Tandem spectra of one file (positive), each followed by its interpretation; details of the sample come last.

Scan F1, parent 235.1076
TALL (33-100%): [191.0812 [C10H11N2O2+ (C2H4O lost)],217.0970 [C12H13N2O2+ (H2O lost)],235.1074 [C12H15N2O3+ (precursor)]]
MEDIUM (8-33%): [147.0914 [C9H11N2+ (C3H4O3 lost)],189.1022 [C11H13N2O+ (CH2O2 lost)]]
SHORT (0-8%): [118.0651,145.0759,146.0964,161.1072 [C10H13N2+ (C2H2O3 lost)],173.0708 [C10H9N2O+ (C2H6O2 lost)],192.0844,202.0733,207.1125,218.1003]
Result: Tentatively 4-(2-hydroxyethyl)-6,7-dimethyl-1H-quinoxaline-2,3-dione, Cc1cc2[nH]c(=O)c(=O)n(CCO)c2cc1C (C12H14N2O3, [M+H]+). RT = 2.9 min.
Possible structures for C12H14N2O3 [M+H]+ (probability): 4-(2-hydroxyethyl)-6,7-dimethyl-1H-quinoxaline-2,3-dione, Cc1cc2[nH]c(=O)c(=O)n(CCO)c2cc1C 56% | not listed 44%

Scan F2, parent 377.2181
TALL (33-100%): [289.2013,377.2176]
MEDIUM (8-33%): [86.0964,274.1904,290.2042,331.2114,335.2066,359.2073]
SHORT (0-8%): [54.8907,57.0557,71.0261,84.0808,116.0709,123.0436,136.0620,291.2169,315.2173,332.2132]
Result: Candidate ion formulas, none certain: C19H29N4O4+ 0.85. The first would be C19H28N4O4 as [M+H]+. If C19H29N4O4+: fragment formulas: 359.2073 C19H27N4O3+, 335.2066 C17H27N4O3+, 331.2114 C18H27N4O2+, 289.2013 C16H25N4O+, 274.1904 C16H24N3O+, 86.0964 C5H12N+. RT = 2.9 min

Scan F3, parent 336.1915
TALL (33-100%): [290.1854 [C16H24N3O2+ (CH2O2 lost)],336.1920 [C17H26N3O4+ (precursor)]]
MEDIUM (8-33%): [136.0614,148.0618,204.1237 [C9H18NO4+ (C8H8N2 lost)]]
SHORT (0-8%): [53.0427,84.0810 [C5H10N+],166.0858 [C9H12NO2+ (C8H14N2O2 lost)],257.0757,272.1669,291.1913]
Result: Likely formula C17H25N3O4 ([M+H]+, ion C17H26N3O4+). A better scan would help confirm this. RT = 2.9 min.
Possible structures for C17H25N3O4 [M+H]+ (probability): Ile-Gly-Phe, CCC(C)C(N)C(=O)NCC(=O)NC(Cc1ccccc1)C(=O)O 48% | Leu-Gly-Phe, CC(C)CC(N)C(=O)NCC(=O)NC(Cc1ccccc1)C(=O)O 12% | not listed 40%

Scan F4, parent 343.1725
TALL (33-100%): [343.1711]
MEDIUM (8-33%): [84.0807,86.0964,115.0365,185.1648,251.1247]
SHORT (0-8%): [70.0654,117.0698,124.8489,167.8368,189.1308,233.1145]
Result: Low-mass fragments fit 117.0698 C9H9+, 86.0964 C5H12N+, 84.0807 C5H10N+, 70.0654 C4H8N+. Often a marker: 86.0964 (leucine or isoleucine immonium), 84.0807 (lysine or pipecolate immonium), 70.0654 (proline immonium); isomers are possible. RT = 2.9 min

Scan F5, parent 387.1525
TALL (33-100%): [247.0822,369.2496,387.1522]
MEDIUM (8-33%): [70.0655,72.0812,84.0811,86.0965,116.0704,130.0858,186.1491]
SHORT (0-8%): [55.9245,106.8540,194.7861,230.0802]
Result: Tentative composition C20H23N2O6+. A better scan would help confirm this. RT = 2.9 min

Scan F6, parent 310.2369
TALL (33-100%): [310.2365 [C18H32NO3+ (precursor)]]
SHORT (0-8%): [55.0546 [C4H7+],59.0800,67.0543 [C5H7+],81.0695 [C6H9+],84.0808 [C5H10N+],107.9464,109.0639 [C7H9O+],139.0507,165.7957,167.1348,222.1486 [C13H20NO2+ (C5H12O lost)],291.1932]
Result: Likely formula C18H31NO3 ([M+H]+, ion C18H32NO3+). RT = 2.9 min

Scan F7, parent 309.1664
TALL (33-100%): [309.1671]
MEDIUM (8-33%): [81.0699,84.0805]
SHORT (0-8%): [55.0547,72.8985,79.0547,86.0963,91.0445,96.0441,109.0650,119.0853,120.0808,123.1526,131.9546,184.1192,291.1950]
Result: Low-mass fragments fit 119.0853 C9H11+, 109.0650 C7H9O+, 96.0441 C5H6NO+, 86.0963 C5H12N+, 84.0805 C5H10N+, 81.0699 C6H9+, 79.0547 C6H7+, 55.0547 C4H7+. Often a marker: 86.0963 (leucine or isoleucine immonium), 84.0805 (lysine or pipecolate immonium); isomers are possible. RT = 2.9 min

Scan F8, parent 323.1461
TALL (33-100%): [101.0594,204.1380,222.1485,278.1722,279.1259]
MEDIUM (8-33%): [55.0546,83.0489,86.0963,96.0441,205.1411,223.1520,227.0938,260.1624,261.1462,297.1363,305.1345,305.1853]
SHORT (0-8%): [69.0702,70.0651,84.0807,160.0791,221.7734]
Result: Mass differences fit H2O to 305.1345. Low-mass fragments fit 101.0594 C5H9O2+, 96.0441 C5H6NO+, 86.0963 C5H12N+, 84.0807 C5H10N+, 83.0489 C5H7O+, 69.0702 C5H9+, 55.0546 C4H7+. RT = 2.9 min

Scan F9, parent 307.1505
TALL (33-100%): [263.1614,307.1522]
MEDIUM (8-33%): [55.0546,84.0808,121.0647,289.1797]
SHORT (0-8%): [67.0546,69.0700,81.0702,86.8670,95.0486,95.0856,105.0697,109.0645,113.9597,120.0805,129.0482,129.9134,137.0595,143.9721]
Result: Candidate ion formulas, none certain: C13H27N2O2S2+ 0.69. The first would be C13H26N2O2S2 as [M+H]+. If C13H27N2O2S2+: fragments: 263.1614 C12H27N2S2+, 137.0595 C8H9O2+, 129.0482 C5H9N2S+, 121.0647 C8H9O+, 120.0805 C8H10N+, 109.0645 C7H9O+, 105.0697 C8H9+, 95.0856 C7H11+, 95.0486 C6H7O+, 84.0808 C5H10N+, 81.0702 C6H9+, 69.0700 C5H9+, 67.0546 C5H7+, 55.0546 C4H7+. Mass differences fit CO2 to 263.1614. RT = 3.0 min

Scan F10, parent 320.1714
TALL (33-100%): [136.0616 [C5H6N5+ (C10H16O3 lost)],204.1241 [C10H14N5+ (C5H8O3 lost)]]
MEDIUM (8-33%): [58.0655 [C3H8N+],148.0615 [C6H6N5+ (C9H16O3 lost)],320.1712 [C15H22N5O3+ (precursor)]]
SHORT (0-8%): [69.0702,70.0654,73.0286,99.0440,117.0543 [C5H9O3+],205.1272,257.0789,275.1162]
Result: Likely formula C15H21N5O3 ([M+H]+, ion C15H22N5O3+). RT = 3.0 min.
Possible structures for C15H21N5O3 [M+H]+ (probability): CC(C)=CCNc1ncnc2c1ncn2C1CC(O)C(CO)O1 30% | 5  -Deoxy-deoxyzeatin riboside, CC(C)=CCNc1ncnc2c1ncn2C1OC(C)C(O)C1O 4% | not listed 66%

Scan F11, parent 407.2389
TALL (33-100%): [86.0965 [C5H12N+],164.1063 [C10H14NO+],323.1962 [C17H27N2O4+ (CH8O4 lost)],371.2176 [C18H31N2O6+ (2 H2O lost)]]
MEDIUM (8-33%): [84.0805 [C5H10N+],85.0283 [C4H5O2+],96.0441 [C5H6NO+],104.0702 [C4H10NO2+],120.0810 [C8H10N+],128.1067 [C7H14NO+],136.0746 [C8H10NO+],194.1161,210.1127 [C11H16NO3+ (C7H19NO5 lost)],212.1279 [C11H18NO3+ (C7H17NO5 lost)],230.1383 [C11H20NO4+ (C7H15NO4 lost)],245.1857 [C12H25N2O3+ (C6H10O5 lost)],258.1317,353.2061 [C18H29N2O5+ (3 H2O lost)]]
SHORT (0-8%): [69.8825,72.0811 [C4H10N+],179.2217,349.7664]
Result: Tentative composition C18H35N2O8+. RT = 3.0 min

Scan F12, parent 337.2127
TALL (33-100%): [101.0595 [C5H9O2+],219.1488 [C13H19N2O+ (C5H10O3 lost)],337.2113 [C18H29N2O4+ (precursor)]]
MEDIUM (8-33%): [55.0547 [C4H7+],83.0490 [C5H7O+],237.1595 [C13H21N2O2+ (C5H8O2 lost)]]
SHORT (0-8%): [59.0495 [C3H7O+],84.0810,102.0629,109.0761 [C6H9N2+],120.0805,121.0762,135.0912,141.0149,191.1542 [C12H19N2+ (C6H10O4 lost)],201.2019,209.1293,220.1317,220.1516,237.8468,238.1436,320.1859]
Result: Tentative composition C18H29N2O4+. A better scan would help confirm this. RT = 3.0 min

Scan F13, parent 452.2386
TALL (33-100%): [86.0965 [C5H12N+],100.0759 [C5H10NO+],146.0807 [C6H12NO3+],259.1647 [C12H23N2O4+ (C10H11NO3 lost)]]
MEDIUM (8-33%): [84.0810 [C5H10N+]]
SHORT (0-8%): [70.0657 [C4H8N+],120.0813 [C8H10N+],233.8375,255.0652,260.2237]
Result: Likely formula C22H33N3O7 ([M+H]+, ion C22H34N3O7+). Class: Carboxylic acids and derivatives. RT = 3.0 min

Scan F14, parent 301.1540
TALL (33-100%): [84.0808 [C5H10N+],301.1541 [C17H21N2O3+ (precursor)]]
MEDIUM (8-33%): [237.1969,255.2054,273.1596 [C16H21N2O2+ (CO lost)]]
SHORT (0-8%): [70.0651 [C4H8N+],93.0698 [C7H9+],97.1004 [C7H13+],121.0645 [C8H9O+ (C9H12N2O2 lost)],130.0653 [C9H8N+ (C8H13NO3 lost)],142.1222 [C8H16NO+ (C9H5NO2 lost)],144.0806 [C10H10N+ (C7H11NO3 lost)],147.8797]
Result: Tentative composition C17H21N2O3+. RT = 3.0 min

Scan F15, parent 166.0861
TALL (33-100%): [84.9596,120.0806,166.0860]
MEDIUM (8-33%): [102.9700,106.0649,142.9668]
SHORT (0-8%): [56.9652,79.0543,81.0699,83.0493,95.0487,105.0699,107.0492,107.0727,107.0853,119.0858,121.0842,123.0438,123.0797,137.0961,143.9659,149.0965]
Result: Likely formula C9H11NO2 ([M+H]+, ion C9H12NO2+). RT = 3.0 min

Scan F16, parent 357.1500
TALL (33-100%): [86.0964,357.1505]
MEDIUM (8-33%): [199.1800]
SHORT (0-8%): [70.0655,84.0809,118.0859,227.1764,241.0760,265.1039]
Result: Candidate ion formulas, none certain: C12H25N2O10+ 0.51. If C12H25N2O10+: fragment formulas: 118.0859 C5H12NO2+, 86.0964 C5H12N+, 84.0809 C5H10N+, 70.0655 C4H8N+. RT = 3.1 min

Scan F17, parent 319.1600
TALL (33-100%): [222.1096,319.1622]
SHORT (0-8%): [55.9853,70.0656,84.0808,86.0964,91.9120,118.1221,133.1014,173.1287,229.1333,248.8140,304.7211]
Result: Candidate ion formulas, none certain: C12H23N4O6+ 0.09. Low-mass fragments fit 118.1221 C6H16NO+, 86.0964 C5H12N+, 84.0808 C5H10N+, 70.0656 C4H8N+. RT = 3.1 min

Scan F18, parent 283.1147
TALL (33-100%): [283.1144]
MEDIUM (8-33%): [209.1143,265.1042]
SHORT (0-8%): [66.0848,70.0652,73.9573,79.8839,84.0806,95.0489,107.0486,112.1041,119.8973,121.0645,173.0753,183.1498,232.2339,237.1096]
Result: Mass differences fit H2O to 265.1042, CH2O2 to 237.1096, C2H2O3 to 209.1143. Low-mass fragments fit 121.0645 C8H9O+, 95.0489 C6H7O+, 84.0806 C5H10N+, 70.0652 C4H8N+. Often a marker: 84.0806 (lysine or pipecolate immonium), 70.0652 (proline immonium); isomers are possible. RT = 3.1 min

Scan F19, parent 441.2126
TALL (33-100%): [98.0599 [C5H8NO+],225.0906 [C15H13O2+],441.2112 [C23H29N4O5+ (precursor)]]
MEDIUM (8-33%): [97.0759 [C5H9N2+],114.1023 [C5H12N3+],115.0863 [C5H11N2O+],130.1226 [C7H16NO+],157.1081 [C6H13N4O+],267.1004 [C17H15O3+ (C6H14N4O2 lost)],285.1114 [C17H17O4+ (C6H12N4O lost)]]
SHORT (0-8%): [55.0546 [C4H7+],70.0652,72.0810 [C4H10N+],84.0807 [C5H10N+],86.0964 [C5H12N+],116.0701,185.1654,206.0884,223.0779,268.1043,340.2606,424.1840]
Result: Likely formula C23H28N4O5 ([M+H]+, ion C23H29N4O5+). RT = 3.1 min.
Possible structures for C23H28N4O5 [M+H]+ (probability): N=C(N)NCCCCNC(=O)C1c2cc(CCC(=O)O)ccc2OC1c1ccc(O)cc1 (in silico) 13% | N=C(N)NCCCCNC(=O)C1C(c2ccc(O)cc2)C(C(=O)O)C1c1ccc(O)cc1 (in silico) 3% | not listed 84%

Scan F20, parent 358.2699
TALL (33-100%): [86.0964 [C5H12N+],199.1802 [C11H23N2O+ (C7H13NO3 lost)]]
MEDIUM (8-33%): [227.1756 [C12H23N2O2+ (C6H13NO2 lost)]]
SHORT (0-8%): [53.0173,70.0443,84.0447 [C4H6NO+],112.1447,323.1992]
Result: Likely formula C18H35N3O4 ([M+H]+, ion C18H36N3O4+). RT = 3.1 min.
Possible structures for C18H35N3O4 [M+H]+ (probability): Leu-leu-leu, CC(C)CC(N)C(=O)NC(CC(C)C)C(=O)NC(CC(C)C)C(=O)O 15% | Ile-Ile-Ile, CCC(C)C(N)C(=O)NC(C(=O)NC(C(=O)O)C(C)CC)C(C)CC 4% | not listed 81%

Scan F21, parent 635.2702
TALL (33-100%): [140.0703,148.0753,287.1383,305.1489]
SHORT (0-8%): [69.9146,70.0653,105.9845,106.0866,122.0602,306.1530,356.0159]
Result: Candidate ion formulas, none certain: C33H39N4O9+ 0.08. Low-mass fragments fit 140.0703 C7H10NO2+, 122.0602 C7H8NO+. RT = 3.1 min

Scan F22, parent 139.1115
TALL (33-100%): [139.1115 [C9H15O+ (precursor)]]
MEDIUM (8-33%): [55.0546 [C4H7+ (C5H8O lost)],56.9652,67.0545 [C5H7+ (C4H8O lost)],69.0701 [C5H9+ (C4H6O lost)],74.0965,93.0698 [C7H9+ (C2H6O lost)],95.0854 [C7H11+ (C2H4O lost)],109.1009 [C8H13+ (CH2O lost)],116.9650]
SHORT (0-8%): [57.9351,72.9373,79.0542 [C6H7+ (C3H8O lost)],81.0698 [C6H9+ (C3H6O lost)],83.0492 [C5H7O+ (C4H8 lost)],90.9476,96.0443,97.0647 [C6H9O+ (C3H6 lost)],98.9840,116.0016,116.9721,121.1009 [C9H13+ (H2O lost)]]
Result: Composition C9H15O+; not identified further. RT = 3.1 min.
Possible structures (probability): Trans,cis-2,6-Nonadienal, CCC=CCCC=CC=O as [M+H]+ 6% | 4-Hydroxynonenal, CCCCCC(O)C=CC=O as [M+H-H2O]+ 5% | 2-prop-2-enylcyclohexan-1-one, C=CCC1CCCCC1=O as [M+H]+ 3% | not listed 86%

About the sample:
Sample origin: Mus musculus
MS platform: Q Exactive
Study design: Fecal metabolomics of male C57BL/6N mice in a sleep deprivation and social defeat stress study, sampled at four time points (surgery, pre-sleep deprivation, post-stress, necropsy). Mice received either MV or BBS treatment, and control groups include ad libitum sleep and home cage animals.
Material: stool
Treatment: BBS (control)
Strain: C57BL/6N
Time: pre sleep deprivation
Method: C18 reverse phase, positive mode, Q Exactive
Extract: methanol-water (1:1)
Latitude and longitude as deposited: 42.06 N, 87.67 W
Sleep: sleep deprivation
Dataset: ONR Primary - Stool
